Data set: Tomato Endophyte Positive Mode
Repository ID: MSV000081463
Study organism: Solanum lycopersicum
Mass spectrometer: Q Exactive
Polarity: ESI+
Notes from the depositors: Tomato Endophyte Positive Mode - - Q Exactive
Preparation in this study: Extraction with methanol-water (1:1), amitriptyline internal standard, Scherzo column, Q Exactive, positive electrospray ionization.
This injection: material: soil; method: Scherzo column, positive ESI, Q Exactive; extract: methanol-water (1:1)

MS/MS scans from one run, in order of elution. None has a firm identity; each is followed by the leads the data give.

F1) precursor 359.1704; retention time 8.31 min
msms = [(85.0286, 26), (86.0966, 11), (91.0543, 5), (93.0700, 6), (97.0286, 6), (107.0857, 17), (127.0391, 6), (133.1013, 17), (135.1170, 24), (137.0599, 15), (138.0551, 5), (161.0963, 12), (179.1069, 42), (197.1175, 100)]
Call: Losses from the precursor: C6H10O5 to 197.1175, C6H12O6 to 179.1069. By mass alone: 138.0551 C7H8NO2+, 135.1170 C10H15+, 133.1013 C10H13+, 127.0391 C6H7O3+, 107.0857 C8H11+, 97.0286 C5H5O2+, 93.0700 C7H9+, 91.0543 C7H7+, 86.0966 C5H12N+, 85.0286 C4H5O2+.

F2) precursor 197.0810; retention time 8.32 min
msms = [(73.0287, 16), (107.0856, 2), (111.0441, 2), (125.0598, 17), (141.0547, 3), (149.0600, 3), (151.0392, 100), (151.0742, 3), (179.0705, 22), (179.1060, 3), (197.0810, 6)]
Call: [M+H]+ of C10H12O4; best candidate, uncertain: beta-Hydroxypropiovanillone, COc1cc(C(=O)CCO)ccc1O.
Chance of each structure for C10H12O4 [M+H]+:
  beta-Hydroxypropiovanillone, COc1cc(C(=O)CCO)ccc1O: 58%
  3-hydroxy-1-(3-hydroxy-4-methoxyphenyl)propan-1-one, COc1ccc(C(=O)CCO)cc1O: 3%
  not listed: 39%
Fragment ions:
  73.0287 C3H5O2+
  125.0598 C7H9O2+ (C3H4O2 lost)
  151.0392 C8H7O3+ (C2H6O lost)
  179.0705 C10H11O3+ (H2O lost)
  197.0810 C10H13O4+ (precursor)

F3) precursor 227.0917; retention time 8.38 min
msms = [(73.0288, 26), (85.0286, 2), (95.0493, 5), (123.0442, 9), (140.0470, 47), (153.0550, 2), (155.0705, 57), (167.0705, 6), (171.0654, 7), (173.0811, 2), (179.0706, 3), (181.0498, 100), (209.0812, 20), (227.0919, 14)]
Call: [M+H]+ of C11H14O5, probably COc1cc(C(=O)CCO)cc(OC)c1O. Likely class: Organooxygen compounds.
Chance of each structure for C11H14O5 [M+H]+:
  COc1cc(C(=O)CCO)cc(OC)c1O: 73%
  not listed: 27%
Fragment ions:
  73.0288 C3H5O2+
  95.0493 C6H7O+
  123.0442 C7H7O2+
  140.0470 C7H8O3+•
  155.0705 C8H11O3+ (*c1cc(OC)c(O)c(OC)c1)
  167.0705 C9H11O3+ (C2H4O2 lost)
  171.0654 C8H11O4+ (C3H4O lost)
  181.0498 C9H9O4+ (C2H6O lost)
  209.0812 C11H13O4+ (H2O lost)
  227.0919 C11H15O5+ (precursor)

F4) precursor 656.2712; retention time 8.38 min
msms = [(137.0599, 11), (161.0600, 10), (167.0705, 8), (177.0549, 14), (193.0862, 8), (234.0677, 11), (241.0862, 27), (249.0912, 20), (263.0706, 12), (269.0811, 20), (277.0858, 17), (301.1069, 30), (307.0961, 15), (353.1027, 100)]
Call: C34H42NO12+; most likely C34H38O12 as [M+NH4]+. No structure assigned.
Fragment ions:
  137.0599 C8H9O2+
  161.0600 C10H9O2+
  167.0705 C9H11O3+
  177.0549 C10H9O3+
  193.0862 C11H13O3+
  234.0677 C16H10O2+•
  241.0862 C15H13O3+
  249.0912 C17H13O2+
  263.0706 C17H11O3+
  269.0811 C16H13O4+
  277.0858 C18H13O3+
  301.1069 C17H17O5+
  307.0961 C19H15O4+
  353.1027 C20H17O6+

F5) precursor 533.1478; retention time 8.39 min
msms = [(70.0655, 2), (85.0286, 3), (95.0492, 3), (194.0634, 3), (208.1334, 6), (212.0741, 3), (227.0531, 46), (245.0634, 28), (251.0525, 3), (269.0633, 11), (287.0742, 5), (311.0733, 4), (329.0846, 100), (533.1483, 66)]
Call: C20H30NaO15+; most likely C20H30O15 as [M+Na]+. No structure assigned.
Chance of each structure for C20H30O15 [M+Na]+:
  CC(=O)OCC1OC(OC2(COC(C)=O)OC(CO)C(O)C2O)C(OC(C)=O)C(O)C1OC(C)=O: 10%
  CC(=O)OCC1OC(OC2(COC(C)=O)OC(CO)C(O)C2O)C(OC(C)=O)C(OC(C)=O)C1O: 10%
  not listed: 80%
Fragment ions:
  227.0531 C8H12NaO6+
  245.0634 C8H14NaO7+
  269.0633 C10H14NaO7+
  287.0742 C10H16NaO8+
  311.0733 C12H16NaO8+
  329.0846 C12H18NaO9+
  533.1483 C20H30NaO15+ (precursor)

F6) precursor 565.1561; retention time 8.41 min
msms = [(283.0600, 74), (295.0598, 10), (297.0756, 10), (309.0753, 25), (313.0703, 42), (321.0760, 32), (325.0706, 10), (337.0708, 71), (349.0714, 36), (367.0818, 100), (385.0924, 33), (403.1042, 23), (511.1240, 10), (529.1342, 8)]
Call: Tentatively O=c1cc(-c2ccc(O)cc2)oc2cc(OC3OC(CO)C(O)C(O)C3O)c(C3OCC(O)C(O)C3O)c(O)c12 or a related isomer (C26H28O14, [M+H]+). Likely class: Flavonoids.
Fragment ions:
  283.0600 C16H11O5+
  295.0598 C17H11O5+
  297.0756 C17H13O5+
  309.0753 C18H13O5+
  313.0703 C17H13O6+
  321.0760 C19H13O5+
  325.0706 C18H13O6+
  337.0708 C19H13O6+
  367.0818 C20H15O7+
  385.0924 C20H17O8+
  403.1042 C20H19O9+
  511.1240 C26H23O11+ (3 H2O lost)
  529.1342 C26H25O12+ (2 H2O lost)

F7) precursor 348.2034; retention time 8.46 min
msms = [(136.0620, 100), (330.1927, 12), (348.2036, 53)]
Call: C17H26N5O3+; most likely C17H25N5O3 as [M+H]+. No structure assigned.
Fragment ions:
  136.0620 C5H6N5+
  330.1927 C17H24N5O2+ (H2O lost)
  348.2036 C17H26N5O3+ (precursor)

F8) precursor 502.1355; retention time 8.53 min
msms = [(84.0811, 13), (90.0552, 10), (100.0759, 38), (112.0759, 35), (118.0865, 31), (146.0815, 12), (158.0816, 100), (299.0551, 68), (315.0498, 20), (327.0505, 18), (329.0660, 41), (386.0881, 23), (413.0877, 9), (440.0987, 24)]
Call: C24H24NO11+; most likely C24H23NO11 as [M+H]+. No structure assigned.
Fragment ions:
  84.0811 C5H10N+
  90.0552 C3H8NO2+
  100.0759 C5H10NO+
  112.0759 C6H10NO+
  118.0865 C5H12NO2+
  146.0815 C6H12NO3+
  158.0816 C7H12NO3+
  299.0551 C16H11O6+
  315.0498 C16H11O7+
  327.0505 C17H11O7+
  329.0660 C17H13O7+
  386.0881 C19H16NO8+
  413.0877 C21H17O9+ (C3H7NO2 lost)
  440.0987 C22H18NO9+ (C2H6O2 lost)

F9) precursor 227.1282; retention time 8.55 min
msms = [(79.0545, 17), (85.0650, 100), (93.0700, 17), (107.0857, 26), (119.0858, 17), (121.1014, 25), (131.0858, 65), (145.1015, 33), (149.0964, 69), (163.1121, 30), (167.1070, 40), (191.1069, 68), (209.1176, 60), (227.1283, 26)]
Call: [M+H]+ of C12H18O4, probably 12-hydroxyjasmonic acid, O=C(O)CC1CCC(=O)C1CC=CCCO.
Chance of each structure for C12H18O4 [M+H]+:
  12-hydroxyjasmonic acid, O=C(O)CC1CCC(=O)C1CC=CCCO: 87%
  5-[2-(5-acetyloxolan-2-yl)ethyl]oxolan-2-one, CC(=O)C1CCC(CCC2CCC(=O)O2)O1: 3%
  not listed: 10%
Fragment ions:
  79.0545 C6H7+
  85.0650 C5H9O+ (*CC=CCCO)
  93.0700 C7H9+
  107.0857 C8H11+
  119.0858 C9H11+
  121.1014 C9H13+
  131.0858 C10H11+ (C2H8O4 lost)
  145.1015 C11H13+ (CH6O4 lost)
  149.0964 C10H13O+ (C2H6O3 lost)
  163.1121 C11H15O+ (CH2O2 + H2O lost)
  167.1070 C10H15O2+ (*C1CCC(=O)C1CC=CCCO)
  191.1069 C12H15O2+ (2 H2O lost)
  209.1176 C12H17O3+ (H2O lost)
  227.1283 C12H19O4+ (precursor)

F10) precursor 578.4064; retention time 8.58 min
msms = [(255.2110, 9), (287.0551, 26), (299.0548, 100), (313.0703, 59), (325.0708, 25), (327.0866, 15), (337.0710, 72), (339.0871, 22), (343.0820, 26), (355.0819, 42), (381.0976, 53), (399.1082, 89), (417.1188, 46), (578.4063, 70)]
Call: Best ion formula, uncertain: C33H56NO7+. Much of the strong signal is not assigned to this ion.

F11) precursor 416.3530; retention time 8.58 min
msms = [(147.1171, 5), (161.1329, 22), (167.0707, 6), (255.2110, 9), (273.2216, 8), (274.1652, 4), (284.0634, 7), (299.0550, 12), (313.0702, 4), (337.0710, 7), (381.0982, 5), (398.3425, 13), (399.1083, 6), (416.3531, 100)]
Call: [M+H]+ of C27H45NO2; best candidate, uncertain: Tomatidine, CC1CCC2(NC1)OC1CC3C4CCC5CC(O)CCC5(C)C4CCC3(C)C1C2C. This scan alone may not settle the call.
Chance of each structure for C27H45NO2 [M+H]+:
  Tomatidine, CC1CCC2(NC1)OC1CC3C4CCC5CC(O)CCC5(C)C4CCC3(C)C1C2C: 53%
  CC1C2C(CC3C4CCC5CC(O)CCC5(C)C4CCC32C)OC12CCCCN2C: 6%
  not listed: 41%
Fragment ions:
  147.1171 C11H15+
  161.1329 C12H17+
  255.2110 C19H27+
  273.2216 C19H29O+
  398.3425 C27H44NO+ (H2O lost)
  416.3531 C27H46NO2+ (precursor)

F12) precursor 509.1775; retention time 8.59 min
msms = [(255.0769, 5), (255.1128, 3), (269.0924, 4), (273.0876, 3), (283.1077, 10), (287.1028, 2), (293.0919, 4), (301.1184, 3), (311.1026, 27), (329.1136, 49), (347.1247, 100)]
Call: C23H29N2O11+; most likely C23H28N2O11 as [M+H]+. No structure assigned.
Fragment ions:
  255.0769 C14H11N2O3+
  283.1077 C16H15N2O3+
  311.1026 C17H15N2O4+
  329.1136 C17H17N2O5+
  347.1247 C17H19N2O6+

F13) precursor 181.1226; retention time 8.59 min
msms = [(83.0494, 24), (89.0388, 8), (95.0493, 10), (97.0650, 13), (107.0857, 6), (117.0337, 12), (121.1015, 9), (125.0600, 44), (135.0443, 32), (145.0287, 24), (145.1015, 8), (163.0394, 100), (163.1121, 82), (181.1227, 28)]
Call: The ion is C11H17O2+.

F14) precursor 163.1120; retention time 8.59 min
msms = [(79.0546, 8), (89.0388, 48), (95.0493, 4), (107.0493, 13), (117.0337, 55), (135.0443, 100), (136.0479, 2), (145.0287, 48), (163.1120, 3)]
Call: The ion is C11H15O+. This scan alone may not settle the call. Much of the strong signal is not assigned to this ion.

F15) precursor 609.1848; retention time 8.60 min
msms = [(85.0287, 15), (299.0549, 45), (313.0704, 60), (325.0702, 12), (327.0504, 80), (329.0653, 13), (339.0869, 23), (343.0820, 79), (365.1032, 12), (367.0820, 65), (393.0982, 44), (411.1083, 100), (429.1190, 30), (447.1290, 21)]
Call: Tentatively COc1cc2oc(-c3ccc(O)c(O)c3)cc(=O)c2c(O)c1C1OC(CO)C(O)C(O)C1OC1OC(C)C(O)C(O)C1O or a related isomer (C28H32O15, [M+H]+). Likely class: Flavonoids.
Fragment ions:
  85.0287 C4H5O2+
  299.0549 C16H11O6+
  313.0704 C17H13O6+
  325.0702 C18H13O6+
  327.0504 C17H11O7+
  329.0653 C17H13O7+
  339.0869 C19H15O6+
  343.0820 C18H15O7+
  365.1032 C21H17O6+
  367.0820 C20H15O7+
  411.1083 C22H19O8+
  429.1190 C22H21O9+
  447.1290 C22H23O10+

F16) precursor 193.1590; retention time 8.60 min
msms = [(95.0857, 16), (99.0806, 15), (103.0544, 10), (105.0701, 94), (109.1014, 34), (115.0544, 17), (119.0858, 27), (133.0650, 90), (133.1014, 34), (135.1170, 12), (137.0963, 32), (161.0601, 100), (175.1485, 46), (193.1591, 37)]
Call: The ion is C13H21O+.
Fragment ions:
  95.0857 C7H11+ (C6H10O lost)
  99.0806 C6H11O+ (C7H10 lost)
  103.0544 C8H7+ (C5H14O lost)
  105.0701 C8H9+ (C5H12O lost)
  109.1014 C8H13+ (C5H8O lost)
  119.0858 C9H11+ (C4H10O lost)
  133.1014 C10H13+ (C3H8O lost)
  135.1170 C10H15+ (C3H6O lost)
  137.0963 C9H13O+ (C4H8 lost)
  175.1485 C13H19+ (H2O lost)
  193.1591 C13H21O+ (precursor)

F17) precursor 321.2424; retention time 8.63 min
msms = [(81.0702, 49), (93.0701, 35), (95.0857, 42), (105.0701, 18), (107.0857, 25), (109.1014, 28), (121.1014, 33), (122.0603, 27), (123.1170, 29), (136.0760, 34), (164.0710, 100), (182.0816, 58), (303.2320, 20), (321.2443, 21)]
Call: The ion is C20H33O3+.
Fragment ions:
  81.0702 C6H9+
  93.0701 C7H9+
  95.0857 C7H11+
  105.0701 C8H9+
  107.0857 C8H11+
  109.1014 C8H13+
  121.1014 C9H13+
  123.1170 C9H15+
  303.2320 C20H31O2+ (H2O lost)
  321.2443 C20H33O3+ (precursor)

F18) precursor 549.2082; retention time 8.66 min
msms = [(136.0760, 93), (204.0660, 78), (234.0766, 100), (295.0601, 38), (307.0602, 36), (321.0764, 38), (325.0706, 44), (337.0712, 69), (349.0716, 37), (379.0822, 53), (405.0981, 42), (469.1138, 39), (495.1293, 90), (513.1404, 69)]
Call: By mass alone: 136.0760 C8H10NO+. Often a marker: 136.0760 (tyrosine immonium); isomers are possible.

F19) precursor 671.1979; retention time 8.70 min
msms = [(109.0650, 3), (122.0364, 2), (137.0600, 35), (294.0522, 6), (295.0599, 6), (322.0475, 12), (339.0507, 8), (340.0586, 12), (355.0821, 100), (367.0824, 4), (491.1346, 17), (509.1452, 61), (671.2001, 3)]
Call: C33H35O15+; most likely C33H34O15 as [M+H]+. No structure assigned.
Fragment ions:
  137.0600 C8H9O2+
  295.0599 C17H11O5+
  322.0475 C18H10O6+•
  339.0507 C18H11O7+
  340.0586 C18H12O7+•
  355.0821 C19H15O7+
  367.0824 C20H15O7+
  491.1346 C27H23O9+
  509.1452 C27H25O10+
  671.2001 C33H35O15+ (precursor)

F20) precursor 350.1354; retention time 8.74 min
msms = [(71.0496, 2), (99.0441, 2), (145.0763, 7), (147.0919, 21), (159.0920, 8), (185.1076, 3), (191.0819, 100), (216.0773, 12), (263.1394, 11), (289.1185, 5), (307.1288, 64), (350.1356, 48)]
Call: C16H20N3O6+; most likely C16H19N3O6 as [M+H]+. No structure assigned.
Fragment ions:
  145.0763 C9H9N2+
  147.0919 C9H11N2+
  159.0920 C10H11N2+
  191.0819 C10H11N2O2+
  216.0773 C11H10N3O2+
  263.1394 C14H19N2O3+ (C2HNO3 lost)
  289.1185 C15H17N2O4+ (CH3NO2 lost)
  307.1288 C15H19N2O5+ (HNCO lost)
  350.1356 C16H20N3O6+ (precursor)

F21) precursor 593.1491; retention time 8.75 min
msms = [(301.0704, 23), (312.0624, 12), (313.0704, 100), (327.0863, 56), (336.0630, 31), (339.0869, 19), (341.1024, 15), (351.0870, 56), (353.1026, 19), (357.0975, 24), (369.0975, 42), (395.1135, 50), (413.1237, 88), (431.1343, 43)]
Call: C27H29O15+; most likely C27H28O15 as [M+H]+. No structure assigned. This scan alone may not settle the call.
Fragment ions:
  301.0704 C16H13O6+
  312.0624 C17H12O6+•
  313.0704 C17H13O6+
  327.0863 C18H15O6+
  336.0630 C19H12O6+•
  339.0869 C19H15O6+
  341.1024 C19H17O6+
  351.0870 C20H15O6+
  353.1026 C20H17O6+
  357.0975 C19H17O7+
  369.0975 C20H17O7+
  395.1135 C22H19O7+
  413.1237 C22H21O8+
  431.1343 C22H23O9+

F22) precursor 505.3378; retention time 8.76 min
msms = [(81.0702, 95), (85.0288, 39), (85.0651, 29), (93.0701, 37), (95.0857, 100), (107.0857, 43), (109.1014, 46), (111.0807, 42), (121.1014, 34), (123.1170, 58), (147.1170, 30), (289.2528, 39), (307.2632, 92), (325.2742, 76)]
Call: C27H45N4O5+; most likely C27H44N4O5 as [M+H]+. No structure assigned. This scan alone may not settle the call.
Chance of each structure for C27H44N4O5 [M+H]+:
  CC(C)CC(N)C(=O)NC(CC(C)C)C(=O)NC(CC(C)C)C(=O)NC(Cc1ccccc1)C(=O)O: 11%
  CCC(C)C(N)C(=O)NC(C(=O)NC(C(=O)NC(Cc1ccccc1)C(=O)O)C(C)CC)C(C)CC: 5%
  not listed: 84%
Fragment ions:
  81.0702 C6H9+
  85.0288 C4H5O2+
  85.0651 C5H9O+
  93.0701 C7H9+
  95.0857 C7H11+
  107.0857 C8H11+
  109.1014 C8H13+
  111.0807 C7H11O+
  121.1014 C9H13+
  123.1170 C9H15+
  147.1170 C11H15+
  289.2528 C20H33O+
  307.2632 C20H35O2+
  325.2742 C20H37O3+

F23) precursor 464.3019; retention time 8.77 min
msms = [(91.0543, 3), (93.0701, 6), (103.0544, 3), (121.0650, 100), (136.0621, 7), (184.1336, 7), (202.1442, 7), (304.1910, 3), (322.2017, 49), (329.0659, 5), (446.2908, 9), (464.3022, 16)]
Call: C26H42NO6+; most likely C26H41NO6 as [M+H]+. No structure assigned.
Fragment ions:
  93.0701 C7H9+
  121.0650 C8H9O+
  184.1336 C10H18NO2+
  202.1442 C10H20NO3+
  322.2017 C18H28NO4+
  446.2908 C26H40NO5+ (H2O lost)
  464.3022 C26H42NO6+ (precursor)

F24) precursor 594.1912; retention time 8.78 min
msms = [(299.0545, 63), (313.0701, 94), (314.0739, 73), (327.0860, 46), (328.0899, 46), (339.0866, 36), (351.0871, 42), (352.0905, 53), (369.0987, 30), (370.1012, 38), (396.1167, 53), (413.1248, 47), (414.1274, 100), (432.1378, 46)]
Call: C28H33O14+; most likely C28H32O14 as [M+H]+. No structure assigned. Likely class: Flavonoids. The selected precursor is its M+1 isotope peak.

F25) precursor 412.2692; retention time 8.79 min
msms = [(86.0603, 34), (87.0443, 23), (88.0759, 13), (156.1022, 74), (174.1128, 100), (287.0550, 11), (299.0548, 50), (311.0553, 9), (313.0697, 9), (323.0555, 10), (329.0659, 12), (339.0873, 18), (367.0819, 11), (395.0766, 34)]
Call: By mass alone: 174.1128 C8H16NO3+, 156.1022 C8H14NO2+, 88.0759 C4H10NO+, 87.0443 C4H7O2+, 86.0603 C4H8NO+.

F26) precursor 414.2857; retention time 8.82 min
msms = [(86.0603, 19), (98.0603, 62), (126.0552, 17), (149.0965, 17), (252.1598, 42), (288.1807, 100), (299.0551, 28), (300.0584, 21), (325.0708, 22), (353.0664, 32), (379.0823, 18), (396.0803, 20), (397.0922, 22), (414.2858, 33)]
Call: C22H40NO6+; most likely C22H39NO6 as [M+H]+. No structure assigned.
Fragment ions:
  86.0603 C4H8NO+
  98.0603 C5H8NO+
  126.0552 C6H8NO2+
  149.0965 C10H13O+
  252.1598 C14H22NO3+
  288.1807 C14H26NO5+
  414.2858 C22H40NO6+ (precursor)

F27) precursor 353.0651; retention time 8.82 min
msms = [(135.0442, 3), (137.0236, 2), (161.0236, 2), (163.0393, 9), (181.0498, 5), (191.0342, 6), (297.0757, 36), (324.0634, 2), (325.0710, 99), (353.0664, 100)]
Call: Best ion formula, uncertain: C19H13O7+.
Fragment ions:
  163.0393 C9H7O3+
  191.0342 C10H7O4+
  297.0757 C17H13O5+ (C2O2 lost)
  325.0710 C18H13O6+ (CO lost)
  353.0664 C19H13O7+ (precursor)

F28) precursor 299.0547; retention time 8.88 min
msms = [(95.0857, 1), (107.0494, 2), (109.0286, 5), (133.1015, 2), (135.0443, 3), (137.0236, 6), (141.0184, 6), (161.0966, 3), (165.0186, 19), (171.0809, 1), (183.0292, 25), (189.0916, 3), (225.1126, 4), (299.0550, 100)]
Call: Best ion formula, uncertain: C16H11O6+. May be an in-source fragment.
Fragment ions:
  109.0286 C6H5O2+
  135.0443 C8H7O2+
  137.0236 C7H5O3+
  141.0184 C6H5O4+
  165.0186 C8H5O4+
  183.0292 C8H7O5+
  299.0550 C16H11O6+ (precursor)

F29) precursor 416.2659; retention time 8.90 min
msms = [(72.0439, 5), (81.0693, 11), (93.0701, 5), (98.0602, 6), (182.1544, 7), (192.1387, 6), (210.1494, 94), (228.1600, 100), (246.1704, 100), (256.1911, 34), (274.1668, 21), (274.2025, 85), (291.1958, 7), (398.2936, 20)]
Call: Candidate ion formulas, none certain: C21H38NO7+, score 0.63. If C21H38NO7+: fragments: 291.1958 C18H27O3+, 274.2025 C14H28NO4+, 256.1911 C14H26NO3+, 246.1704 C12H24NO4+, 228.1600 C12H22NO3+, 210.1494 C12H20NO2+, 192.1387 C12H18NO+, 182.1544 C11H20NO+, 98.0602 C5H8NO+, 93.0701 C7H9+, 81.0693 C6H9+, 72.0439 C3H6NO+.
